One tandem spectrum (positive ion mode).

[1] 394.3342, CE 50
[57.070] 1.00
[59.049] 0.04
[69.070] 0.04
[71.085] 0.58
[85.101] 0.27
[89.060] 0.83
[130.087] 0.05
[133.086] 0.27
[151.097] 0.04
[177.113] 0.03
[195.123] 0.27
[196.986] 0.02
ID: Low-mass fragments fit 133.086 C6H13O3+, 89.060 C4H9O2+, 85.101 C6H13+, 71.085 C5H11+, 57.070 C4H9+. Commonly read as 133.086 (polyethylene glycol unit), 89.060 (polyethylene glycol unit), though other structures fit. The spectrum may be mixed. It comes off at 46 s.

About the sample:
Organism: Homo sapiens (uninfected)
MS platform: Thermo Orbitrap Exploris 240
Material: red blood cells
Health: uninfected
Dose: 41 µM
Time: 8 h
Sample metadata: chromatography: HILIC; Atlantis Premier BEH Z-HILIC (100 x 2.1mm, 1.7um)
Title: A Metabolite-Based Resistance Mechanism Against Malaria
